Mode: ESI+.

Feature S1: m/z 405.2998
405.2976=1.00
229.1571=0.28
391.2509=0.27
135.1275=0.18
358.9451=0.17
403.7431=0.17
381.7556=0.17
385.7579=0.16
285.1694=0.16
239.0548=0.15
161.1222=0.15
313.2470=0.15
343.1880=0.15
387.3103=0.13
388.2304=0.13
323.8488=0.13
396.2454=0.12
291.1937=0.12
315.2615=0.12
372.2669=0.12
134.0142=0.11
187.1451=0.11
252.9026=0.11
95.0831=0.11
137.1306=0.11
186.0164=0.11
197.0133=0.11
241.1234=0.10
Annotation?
Ion formula probably C25H41O4+. A better scan would help confirm this. Much of the strong signal is not assigned to this ion. RT = 10.0 min

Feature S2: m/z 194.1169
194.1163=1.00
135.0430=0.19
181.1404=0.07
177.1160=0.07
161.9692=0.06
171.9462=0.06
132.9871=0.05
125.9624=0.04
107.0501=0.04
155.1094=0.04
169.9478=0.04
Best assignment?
Ion formula probably C11H16NO2+. RT = 10.1 min

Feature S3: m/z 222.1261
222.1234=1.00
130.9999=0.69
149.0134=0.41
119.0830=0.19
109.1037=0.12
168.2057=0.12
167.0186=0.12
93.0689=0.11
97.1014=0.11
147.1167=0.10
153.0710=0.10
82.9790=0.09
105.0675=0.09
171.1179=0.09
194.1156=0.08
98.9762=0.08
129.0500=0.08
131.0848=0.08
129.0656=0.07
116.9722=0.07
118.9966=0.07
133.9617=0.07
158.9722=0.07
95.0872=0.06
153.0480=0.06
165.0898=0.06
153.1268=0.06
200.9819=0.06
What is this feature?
Small ions: 153.1268 C10H17O+, 147.1167 C11H15+, 131.0848 C10H11+, 97.1014 C7H13+, 93.0689 C7H9+. Formula: undetermined. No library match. RT = 10.0 min

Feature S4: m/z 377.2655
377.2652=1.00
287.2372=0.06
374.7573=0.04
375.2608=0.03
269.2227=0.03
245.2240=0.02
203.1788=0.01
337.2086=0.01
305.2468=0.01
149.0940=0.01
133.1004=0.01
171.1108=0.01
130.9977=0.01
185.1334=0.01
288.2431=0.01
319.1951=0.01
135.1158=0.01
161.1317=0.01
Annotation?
Ion formula probably C21H38NaO4+. RT = 9.8 min

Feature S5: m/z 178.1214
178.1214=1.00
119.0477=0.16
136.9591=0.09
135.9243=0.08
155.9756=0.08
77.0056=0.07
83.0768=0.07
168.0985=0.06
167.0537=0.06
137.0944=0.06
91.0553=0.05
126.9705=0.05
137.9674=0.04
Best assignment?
Ion formula probably C11H16NO+. RT = 10.0 min

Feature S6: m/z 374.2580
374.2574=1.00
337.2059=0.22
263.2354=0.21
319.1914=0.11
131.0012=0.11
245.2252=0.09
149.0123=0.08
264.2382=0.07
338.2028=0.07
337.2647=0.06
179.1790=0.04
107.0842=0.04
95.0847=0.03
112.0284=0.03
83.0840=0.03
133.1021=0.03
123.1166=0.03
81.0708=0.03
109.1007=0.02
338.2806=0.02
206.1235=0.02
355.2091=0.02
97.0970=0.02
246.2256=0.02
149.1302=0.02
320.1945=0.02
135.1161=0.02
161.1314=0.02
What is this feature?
Small ions: 161.1314 C12H17+, 135.1161 C10H15+, 123.1166 C9H15+, 109.1007 C8H13+, 95.0847 C7H11+, 83.0840 C6H11+. Formula: undetermined. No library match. RT = 9.9 min

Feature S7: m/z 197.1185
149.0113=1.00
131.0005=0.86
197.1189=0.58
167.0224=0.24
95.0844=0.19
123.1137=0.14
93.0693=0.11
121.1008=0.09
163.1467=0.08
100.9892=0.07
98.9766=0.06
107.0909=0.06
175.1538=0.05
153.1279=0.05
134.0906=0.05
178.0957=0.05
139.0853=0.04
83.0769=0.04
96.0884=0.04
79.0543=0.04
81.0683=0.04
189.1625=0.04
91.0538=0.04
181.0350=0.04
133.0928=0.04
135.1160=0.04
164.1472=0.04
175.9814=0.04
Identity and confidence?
Small ions: 121.1008 C9H13+, 93.0693 C7H9+. Formula: undetermined. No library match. RT = 9.9 min

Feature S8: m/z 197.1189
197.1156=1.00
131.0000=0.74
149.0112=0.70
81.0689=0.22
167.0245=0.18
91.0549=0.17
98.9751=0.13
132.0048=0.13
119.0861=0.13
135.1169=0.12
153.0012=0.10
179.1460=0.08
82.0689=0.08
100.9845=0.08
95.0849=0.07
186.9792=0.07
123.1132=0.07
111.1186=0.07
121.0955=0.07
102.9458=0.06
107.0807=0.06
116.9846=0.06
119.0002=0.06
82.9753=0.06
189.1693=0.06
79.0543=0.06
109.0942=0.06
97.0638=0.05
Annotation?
Small ions: 135.1169 C10H15+, 121.0955 C4H13N2O2+, 79.0543 C6H7+. Formula: undetermined. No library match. RT = 9.9 min

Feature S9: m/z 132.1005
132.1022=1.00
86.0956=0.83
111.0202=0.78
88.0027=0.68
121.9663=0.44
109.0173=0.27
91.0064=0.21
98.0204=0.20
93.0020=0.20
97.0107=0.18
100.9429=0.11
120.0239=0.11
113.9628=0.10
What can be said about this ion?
Ion formula probably C6H14NO2+. A better scan would help confirm this. Much of the strong signal is not assigned to this ion. RT = 10.1 min

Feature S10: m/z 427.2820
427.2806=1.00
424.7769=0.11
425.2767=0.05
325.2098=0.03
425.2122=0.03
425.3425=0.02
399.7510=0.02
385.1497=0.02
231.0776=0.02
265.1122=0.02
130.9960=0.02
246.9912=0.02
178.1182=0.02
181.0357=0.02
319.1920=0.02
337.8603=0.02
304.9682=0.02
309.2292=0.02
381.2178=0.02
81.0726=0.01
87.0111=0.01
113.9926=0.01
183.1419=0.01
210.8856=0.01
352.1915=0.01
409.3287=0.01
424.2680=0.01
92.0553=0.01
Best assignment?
Ion formula probably C25H40NaO4+. This ion alone may not settle the call. RT = 10.0 min

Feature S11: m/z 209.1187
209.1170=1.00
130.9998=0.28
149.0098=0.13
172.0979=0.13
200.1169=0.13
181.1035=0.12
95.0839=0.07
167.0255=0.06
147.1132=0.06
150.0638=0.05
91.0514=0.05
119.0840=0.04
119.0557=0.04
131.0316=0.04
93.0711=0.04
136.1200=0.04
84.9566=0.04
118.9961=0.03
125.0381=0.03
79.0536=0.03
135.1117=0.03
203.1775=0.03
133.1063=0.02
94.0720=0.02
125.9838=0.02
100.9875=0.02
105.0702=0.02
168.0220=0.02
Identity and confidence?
Small ions: 135.1117 C5H15N2O2+, 105.0702 C8H9+. Formula: undetermined. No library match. RT = 9.8 min

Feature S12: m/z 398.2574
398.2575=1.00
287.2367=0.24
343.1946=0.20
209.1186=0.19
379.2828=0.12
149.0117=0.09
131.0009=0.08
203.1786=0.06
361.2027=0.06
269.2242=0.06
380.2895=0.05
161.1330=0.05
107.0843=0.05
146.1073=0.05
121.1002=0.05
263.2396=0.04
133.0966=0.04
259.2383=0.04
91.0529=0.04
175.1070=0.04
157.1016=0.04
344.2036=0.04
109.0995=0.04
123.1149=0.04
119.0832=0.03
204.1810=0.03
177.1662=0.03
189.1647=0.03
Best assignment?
Small ions: 121.1002 C9H13+, 107.0843 C8H11+. Formula: undetermined. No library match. RT = 9.8 min

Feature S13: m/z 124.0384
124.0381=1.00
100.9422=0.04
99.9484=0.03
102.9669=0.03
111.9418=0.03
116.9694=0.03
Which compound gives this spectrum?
Composition C6H6NO2+; not identified further. A better scan would help confirm this. RT = 10.0 min

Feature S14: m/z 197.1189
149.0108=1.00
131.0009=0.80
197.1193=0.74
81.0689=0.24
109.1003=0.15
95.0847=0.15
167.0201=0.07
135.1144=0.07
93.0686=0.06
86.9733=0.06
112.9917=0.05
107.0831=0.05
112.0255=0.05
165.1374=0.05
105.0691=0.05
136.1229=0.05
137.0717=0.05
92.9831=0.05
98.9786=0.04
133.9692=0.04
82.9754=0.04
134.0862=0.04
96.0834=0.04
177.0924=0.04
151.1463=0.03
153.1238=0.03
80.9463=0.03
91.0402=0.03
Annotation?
Formula: undetermined. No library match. RT = 9.9 min

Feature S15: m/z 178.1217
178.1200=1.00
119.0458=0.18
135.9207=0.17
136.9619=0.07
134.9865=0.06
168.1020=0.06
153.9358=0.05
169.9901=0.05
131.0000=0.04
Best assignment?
Composition C11H16NO+; not identified further. A better scan would help confirm this. RT = 9.9 min

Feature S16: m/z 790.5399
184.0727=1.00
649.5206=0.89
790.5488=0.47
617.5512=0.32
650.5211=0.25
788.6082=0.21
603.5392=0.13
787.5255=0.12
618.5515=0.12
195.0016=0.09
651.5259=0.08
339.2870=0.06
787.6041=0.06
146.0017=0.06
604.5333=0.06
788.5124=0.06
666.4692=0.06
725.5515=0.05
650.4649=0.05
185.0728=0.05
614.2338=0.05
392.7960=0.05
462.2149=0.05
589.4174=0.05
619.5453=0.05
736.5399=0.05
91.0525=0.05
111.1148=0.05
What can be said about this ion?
Ion formula probably C45H77NO8P+. RT = 10.1 min

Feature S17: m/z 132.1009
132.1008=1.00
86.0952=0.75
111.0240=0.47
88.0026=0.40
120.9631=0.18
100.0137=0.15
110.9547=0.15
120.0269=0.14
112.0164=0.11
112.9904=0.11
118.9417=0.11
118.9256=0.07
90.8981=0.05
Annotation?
Ion C6H14NO2+, likely [M+H]+ of C6H13NO2; structure open. RT = 10.1 min

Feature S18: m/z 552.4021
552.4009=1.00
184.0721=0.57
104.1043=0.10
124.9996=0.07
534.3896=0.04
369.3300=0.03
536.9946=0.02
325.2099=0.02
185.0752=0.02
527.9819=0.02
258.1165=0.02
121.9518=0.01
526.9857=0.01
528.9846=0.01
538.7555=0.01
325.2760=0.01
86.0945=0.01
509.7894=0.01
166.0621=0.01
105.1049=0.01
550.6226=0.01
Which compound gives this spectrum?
Tentatively the lipid LPC 20:0 (C28H58NO7P, [M+H]+). A better scan would help confirm this. RT = 10.0 min.
Peak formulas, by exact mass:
- 552.4009 C28H59NO7P+ precursor
- 534.3896 C28H57NO6P+ loss of H2O
- 184.0721 C5H15NO4P+
- 124.9996 C2H6O4P+

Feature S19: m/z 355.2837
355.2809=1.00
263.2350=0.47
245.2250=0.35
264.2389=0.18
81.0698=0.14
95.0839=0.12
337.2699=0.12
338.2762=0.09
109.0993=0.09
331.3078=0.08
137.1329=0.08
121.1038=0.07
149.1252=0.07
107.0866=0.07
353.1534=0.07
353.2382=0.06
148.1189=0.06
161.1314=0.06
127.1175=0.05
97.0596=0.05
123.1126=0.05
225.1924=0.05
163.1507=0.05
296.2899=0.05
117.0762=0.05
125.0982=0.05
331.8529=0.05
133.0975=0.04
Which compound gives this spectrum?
Likely the lipid MG 18:2 (C21H38O4, [M+H]+). RT = 9.9 min.
Peak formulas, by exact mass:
- 355.2809 C21H39O4+ precursor
- 337.2699 C21H37O3+ loss of H2O
- 263.2350 C18H31O+ loss of C3H8O3
- 245.2250 C18H29+
- 161.1314 C12H17+
- 95.0839 C7H11+
- 81.0698 C6H9+

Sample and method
Source: Mus musculus
MS platform: maXis
Health: autism spectrum disorder model
Study: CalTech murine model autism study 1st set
